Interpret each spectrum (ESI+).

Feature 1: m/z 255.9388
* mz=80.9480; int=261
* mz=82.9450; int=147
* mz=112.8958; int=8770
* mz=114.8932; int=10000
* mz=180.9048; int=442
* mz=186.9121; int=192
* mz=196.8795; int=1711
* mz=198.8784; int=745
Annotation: Likely inorganic or metal-containing ion. Retention 0.2 min.

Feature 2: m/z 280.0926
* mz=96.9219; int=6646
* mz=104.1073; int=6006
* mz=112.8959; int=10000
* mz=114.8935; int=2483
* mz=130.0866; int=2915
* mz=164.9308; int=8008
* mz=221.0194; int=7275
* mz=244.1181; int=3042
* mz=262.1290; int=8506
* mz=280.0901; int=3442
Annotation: Ion formula C8H20NNaO6P+; adduct and structure open. This scan alone may not settle the call. Some main peaks are unassigned, so the spectrum may be mixed. Retention 0.3 min.

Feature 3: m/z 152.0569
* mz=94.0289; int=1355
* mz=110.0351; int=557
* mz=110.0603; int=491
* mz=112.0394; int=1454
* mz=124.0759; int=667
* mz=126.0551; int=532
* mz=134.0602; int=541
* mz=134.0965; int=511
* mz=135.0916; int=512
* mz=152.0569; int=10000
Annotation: Ion formula C5H6N5O+; adduct and structure open. Retention 0.4 min.

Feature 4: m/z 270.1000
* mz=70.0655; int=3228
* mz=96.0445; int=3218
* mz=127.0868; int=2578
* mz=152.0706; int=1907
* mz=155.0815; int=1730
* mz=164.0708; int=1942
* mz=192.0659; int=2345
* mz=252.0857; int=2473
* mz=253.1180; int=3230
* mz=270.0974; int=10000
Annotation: Ion formula probably C12H16NO6+. Retention 0.4 min.
Assigned peaks: 270.0974 C12H16NO6+ precursor | 192.0659 C10H10NO3+ (loss of C2H6O3) | 164.0708 C9H10NO2+ | 152.0706 C8H10NO2+ | 96.0445 C5H6NO+ | 70.0655 C4H8N+

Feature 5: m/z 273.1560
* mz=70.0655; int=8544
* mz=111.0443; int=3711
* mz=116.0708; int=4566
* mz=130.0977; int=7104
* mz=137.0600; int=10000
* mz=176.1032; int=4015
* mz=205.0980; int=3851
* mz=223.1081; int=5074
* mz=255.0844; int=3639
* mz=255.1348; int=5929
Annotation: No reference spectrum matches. Formula candidates: C11H21N4O4+ (score 0.24, explains 81%). Low-mass fragments fit 130.0977 C5H12N3O+, 116.0708 C5H10NO2+, 111.0443 C6H7O2+, 70.0655 C4H8N+. Retention 0.4 min.

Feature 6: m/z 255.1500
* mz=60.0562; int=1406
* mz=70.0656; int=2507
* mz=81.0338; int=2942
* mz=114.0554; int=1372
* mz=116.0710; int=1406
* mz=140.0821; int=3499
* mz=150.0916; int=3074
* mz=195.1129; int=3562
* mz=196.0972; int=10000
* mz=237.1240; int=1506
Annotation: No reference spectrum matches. Formula: undetermined. Low-mass fragments fit 150.0916 C9H12NO+, 81.0338 C5H5O+, 70.0656 C4H8N+. Retention 0.5 min.

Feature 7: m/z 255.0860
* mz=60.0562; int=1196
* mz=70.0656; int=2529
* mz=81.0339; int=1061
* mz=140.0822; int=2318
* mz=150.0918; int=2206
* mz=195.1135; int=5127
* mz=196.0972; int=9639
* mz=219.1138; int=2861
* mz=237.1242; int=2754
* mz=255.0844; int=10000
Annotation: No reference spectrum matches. Formula: undetermined. Low-mass fragments fit 150.0918 C9H12NO+, 140.0822 C6H10N3O+, 81.0339 C5H5O+, 70.0656 C4H8N+. Retention 0.6 min.

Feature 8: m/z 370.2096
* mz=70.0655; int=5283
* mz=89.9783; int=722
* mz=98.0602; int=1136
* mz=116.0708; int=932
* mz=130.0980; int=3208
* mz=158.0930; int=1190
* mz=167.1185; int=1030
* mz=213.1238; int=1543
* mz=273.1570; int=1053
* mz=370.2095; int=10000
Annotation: Ion formula probably C16H28N5O5+. This scan alone may not settle the call. Retention 0.6 min.
Assigned peaks: 370.2095 C16H28N5O5+ precursor | 273.1570 C11H21N4O4+ (loss of C5H7NO) | 213.1238 C10H17N2O3+ | 167.1185 C9H15N2O+ | 158.0930 C6H12N3O2+ | 130.0980 C5H12N3O+ | 116.0708 C5H10NO2+ | 98.0602 C5H8NO+ | 70.0655 C4H8N+

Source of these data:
Organism: Homo sapiens
Mass spectrometer: Q Exactive
Material: saliva
Extract: 80% methanol
Time: 10:00 h
Study: SEED - Saliva Dataset
Tags: saliva, human, SEED
